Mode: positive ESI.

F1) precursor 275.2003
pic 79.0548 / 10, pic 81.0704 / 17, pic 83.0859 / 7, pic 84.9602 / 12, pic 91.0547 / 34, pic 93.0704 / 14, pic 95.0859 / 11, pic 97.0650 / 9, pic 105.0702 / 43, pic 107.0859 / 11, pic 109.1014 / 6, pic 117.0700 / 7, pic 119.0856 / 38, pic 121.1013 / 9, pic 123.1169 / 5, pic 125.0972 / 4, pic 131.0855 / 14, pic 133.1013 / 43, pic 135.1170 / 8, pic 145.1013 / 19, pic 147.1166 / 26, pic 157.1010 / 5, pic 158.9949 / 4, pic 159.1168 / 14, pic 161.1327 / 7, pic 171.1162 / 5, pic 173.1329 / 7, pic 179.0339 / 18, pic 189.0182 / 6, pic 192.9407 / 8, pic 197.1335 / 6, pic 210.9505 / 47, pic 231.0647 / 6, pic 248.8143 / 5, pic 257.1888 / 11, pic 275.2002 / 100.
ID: The ion is C18H27O2+. Estimated probability 1.00. tR 279 s.
Annotated peaks: m/z 275.2002 precursor; m/z 197.1335 C15H17+ (loss of C3H10O2); m/z 173.1329 C13H17+; m/z 171.1162 C13H15+; m/z 161.1327 C12H17+; m/z 159.1168 C12H15+; m/z 157.1010 C12H13+; m/z 147.1166 C11H15+; m/z 145.1013 C11H13+; m/z 135.1170 C10H15+; m/z 133.1013 C10H13+; m/z 131.0855 C10H11+; m/z 123.1169 C9H15+; m/z 121.1013 C9H13+; m/z 119.0856 C9H11+; m/z 117.0700 C9H9+; m/z 109.1014 C8H13+; m/z 107.0859 C8H11+; m/z 105.0702 C8H9+; m/z 97.0650 C6H9O+; m/z 95.0859 C7H11+; m/z 93.0704 C7H9+; m/z 91.0547 C7H7+; m/z 83.0859 C6H11+; m/z 81.0704 C6H9+; m/z 79.0548 C6H7+

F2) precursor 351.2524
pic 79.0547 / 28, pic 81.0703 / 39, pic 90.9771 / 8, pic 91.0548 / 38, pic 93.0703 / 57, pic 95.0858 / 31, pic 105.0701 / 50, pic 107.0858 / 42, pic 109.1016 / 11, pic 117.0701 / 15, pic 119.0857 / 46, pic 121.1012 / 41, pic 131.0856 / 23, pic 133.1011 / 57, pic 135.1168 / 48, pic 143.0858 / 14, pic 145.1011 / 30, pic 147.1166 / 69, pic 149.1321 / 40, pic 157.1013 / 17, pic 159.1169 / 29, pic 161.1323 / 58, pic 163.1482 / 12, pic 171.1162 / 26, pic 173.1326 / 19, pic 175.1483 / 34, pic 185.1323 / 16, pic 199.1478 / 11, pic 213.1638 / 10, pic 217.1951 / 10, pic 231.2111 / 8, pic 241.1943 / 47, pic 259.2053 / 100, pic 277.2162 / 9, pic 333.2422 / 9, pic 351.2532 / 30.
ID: Ion C21H35O4+, likely [M+H]+ of C21H34O4; structure open. Estimated probability 0.93. tR 280 s.
Annotated peaks: m/z 351.2532 precursor; m/z 333.2422 C21H33O3+ (loss of H2O); m/z 277.2162 C18H29O2+ (loss of C3H6O2); m/z 259.2053 C18H27O+ (loss of C3H8O3); m/z 241.1943 C18H25+; m/z 231.2111 C17H27+; m/z 217.1951 C16H25+; m/z 185.1323 C14H17+; m/z 175.1483 C13H19+; m/z 173.1326 C13H17+; m/z 171.1162 C13H15+; m/z 163.1482 C12H19+; m/z 161.1323 C12H17+; m/z 159.1169 C12H15+; m/z 157.1013 C12H13+; m/z 149.1321 C11H17+; m/z 147.1166 C11H15+; m/z 145.1011 C11H13+; m/z 143.0858 C11H11+; m/z 135.1168 C10H15+; m/z 133.1011 C10H13+; m/z 131.0856 C10H11+; m/z 121.1012 C9H13+; m/z 119.0857 C9H11+; m/z 117.0701 C9H9+; m/z 109.1016 C8H13+; m/z 107.0858 C8H11+; m/z 105.0701 C8H9+; m/z 95.0858 C7H11+; m/z 93.0703 C7H9+; m/z 91.0548 C7H7+; m/z 81.0703 C6H9+; m/z 79.0547 C6H7+

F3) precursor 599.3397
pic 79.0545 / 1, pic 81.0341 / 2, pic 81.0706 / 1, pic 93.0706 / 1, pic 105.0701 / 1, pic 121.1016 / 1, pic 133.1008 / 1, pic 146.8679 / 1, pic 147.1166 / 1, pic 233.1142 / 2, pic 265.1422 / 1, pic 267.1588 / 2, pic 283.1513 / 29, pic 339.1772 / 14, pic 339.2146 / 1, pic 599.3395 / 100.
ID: Low-mass fragments fit 81.0341 C5H5O+. tR 283 s.

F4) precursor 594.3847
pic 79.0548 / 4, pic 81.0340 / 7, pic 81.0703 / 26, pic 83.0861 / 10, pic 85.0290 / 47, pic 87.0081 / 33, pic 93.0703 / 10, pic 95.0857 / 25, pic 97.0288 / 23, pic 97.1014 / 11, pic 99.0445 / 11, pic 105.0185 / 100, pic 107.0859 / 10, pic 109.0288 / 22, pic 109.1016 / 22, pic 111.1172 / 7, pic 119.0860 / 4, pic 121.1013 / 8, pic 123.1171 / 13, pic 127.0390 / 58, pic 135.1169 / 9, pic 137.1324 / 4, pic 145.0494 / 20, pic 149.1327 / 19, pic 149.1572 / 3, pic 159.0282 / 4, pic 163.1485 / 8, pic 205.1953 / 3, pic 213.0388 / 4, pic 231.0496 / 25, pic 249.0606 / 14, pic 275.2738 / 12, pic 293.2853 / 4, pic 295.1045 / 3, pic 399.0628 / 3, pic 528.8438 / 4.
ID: Low-mass fragments fit 163.1485 C12H19+, 149.1327 C11H17+, 135.1169 C10H15+, 127.0390 C6H7O3+, 123.1171 C9H15+, 121.1013 C9H13+, 111.1172 C8H15+, 109.1016 C8H13+, 109.0288 C6H5O2+, 107.0859 C8H11+, 105.0185 C3H5O4+, 99.0445 C5H7O2+, 97.1014 C7H13+, 97.0288 C5H5O2+, 95.0857 C7H11+, 93.0703 C7H9+, 87.0081 C3H3O3+, 85.0290 C4H5O2+, 83.0861 C6H11+, 81.0703 C6H9+, 81.0340 C5H5O+. tR 291 s.

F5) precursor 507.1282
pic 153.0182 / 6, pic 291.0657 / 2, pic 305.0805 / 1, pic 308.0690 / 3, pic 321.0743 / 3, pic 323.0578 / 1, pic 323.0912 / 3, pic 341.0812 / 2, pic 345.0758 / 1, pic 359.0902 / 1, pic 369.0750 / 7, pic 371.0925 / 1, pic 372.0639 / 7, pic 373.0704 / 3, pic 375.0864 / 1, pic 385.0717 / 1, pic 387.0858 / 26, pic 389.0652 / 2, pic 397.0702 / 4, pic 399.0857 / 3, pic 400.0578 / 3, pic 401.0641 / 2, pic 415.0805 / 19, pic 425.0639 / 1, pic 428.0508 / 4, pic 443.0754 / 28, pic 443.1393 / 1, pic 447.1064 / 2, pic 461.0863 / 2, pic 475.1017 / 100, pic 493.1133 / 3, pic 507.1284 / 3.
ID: Formula candidates: C27H23O10+ 0.86. If C27H23O10+: assigned ions: 475.1017 C26H19O9+, 443.0754 C25H15O8+, 415.0805 C24H15O7+, 387.0858 C23H15O6+, 369.0750 C23H13O5+, 153.0182 C7H5O4+. Losses from the precursor: CH4O to 475.1017. tR 302 s.

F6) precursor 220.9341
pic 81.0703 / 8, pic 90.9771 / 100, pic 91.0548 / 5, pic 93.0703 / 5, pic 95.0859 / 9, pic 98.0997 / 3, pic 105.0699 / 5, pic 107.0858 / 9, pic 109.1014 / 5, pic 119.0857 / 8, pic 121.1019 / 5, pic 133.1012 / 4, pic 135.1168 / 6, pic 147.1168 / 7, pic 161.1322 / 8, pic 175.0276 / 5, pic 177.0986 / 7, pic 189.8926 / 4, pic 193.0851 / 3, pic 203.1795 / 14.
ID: Unknown. tR 347 s.

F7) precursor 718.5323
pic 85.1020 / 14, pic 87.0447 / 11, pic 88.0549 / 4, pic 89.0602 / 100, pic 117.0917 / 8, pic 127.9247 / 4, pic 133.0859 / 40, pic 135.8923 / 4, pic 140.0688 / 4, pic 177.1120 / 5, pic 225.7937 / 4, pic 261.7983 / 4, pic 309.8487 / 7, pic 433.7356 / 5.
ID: [M+NH4]+ of C35H72O13; a weak lead is CCCCCCCCCCCOCCOCCOCCOCCOCCOCCOCCOCCOCCOCCOCCOCCO or something close to it. Estimated probability 0.65. tR 387 s.
Annotated peaks: m/z 177.1120 C8H17O4+; m/z 133.0859 C6H13O3+; m/z 117.0917 C6H13O2+; m/z 89.0602 C4H9O2+; m/z 87.0447 C4H7O2+; m/z 85.1020 C6H13+
Chance of each structure for C35H72O13 [M+NH4]+: CCCCCCCCCCCOCCOCCOCCOCCOCCOCCOCCOCCOCCOCCOCCOCCO (0.65); none of these (0.35)

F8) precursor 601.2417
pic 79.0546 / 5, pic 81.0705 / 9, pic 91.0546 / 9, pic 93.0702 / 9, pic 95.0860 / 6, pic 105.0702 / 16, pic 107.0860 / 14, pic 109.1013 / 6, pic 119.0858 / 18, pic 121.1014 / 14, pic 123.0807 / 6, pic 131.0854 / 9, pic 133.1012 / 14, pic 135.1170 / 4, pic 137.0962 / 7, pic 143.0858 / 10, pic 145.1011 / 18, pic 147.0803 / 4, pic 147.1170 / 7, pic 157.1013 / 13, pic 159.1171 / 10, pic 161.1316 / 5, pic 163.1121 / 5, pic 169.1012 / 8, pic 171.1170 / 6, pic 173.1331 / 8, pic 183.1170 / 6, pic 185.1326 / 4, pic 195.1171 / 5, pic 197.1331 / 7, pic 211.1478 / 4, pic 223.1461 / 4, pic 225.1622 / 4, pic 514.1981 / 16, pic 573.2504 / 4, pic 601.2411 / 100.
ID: Formula candidates: C35H37O9+ 0.40. Low-mass fragments fit 173.1331 C13H17+, 171.1170 C13H15+, 169.1012 C13H13+, 163.1121 C11H15O+, 159.1171 C12H15+, 157.1013 C12H13+, 147.1170 C11H15+, 145.1011 C11H13+, 143.0858 C11H11+, 137.0962 C9H13O+, 135.1170 C10H15+, 133.1012 C10H13+, 131.0854 C10H11+, 123.0807 C8H11O+, 121.1014 C9H13+, 119.0858 C9H11+, 109.1013 C8H13+, 107.0860 C8H11+, 105.0702 C8H9+, 95.0860 C7H11+, 93.0702 C7H9+, 91.0546 C7H7+, 79.0546 C6H7+. Commonly read as 91.0546 (benzyl or tropylium), though other structures fit. tR 629 s.

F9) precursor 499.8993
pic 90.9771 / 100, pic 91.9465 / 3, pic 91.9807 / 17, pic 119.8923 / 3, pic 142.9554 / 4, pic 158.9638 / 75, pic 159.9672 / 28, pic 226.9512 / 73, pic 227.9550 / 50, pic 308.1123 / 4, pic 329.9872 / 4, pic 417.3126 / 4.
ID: Reads as inorganic or metal-containing ion. Estimated probability 0.80. tR 757 s.

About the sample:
Species: Stachytarpheta cayennensis
Acquired on: Q Exactive
Run details: material: plant; extract: methanol-water (4:1); latitude and longitude as deposited: 21.62 N, 158.01 W; method: C18 reverse phase, positive mode, Q Exactive
Study: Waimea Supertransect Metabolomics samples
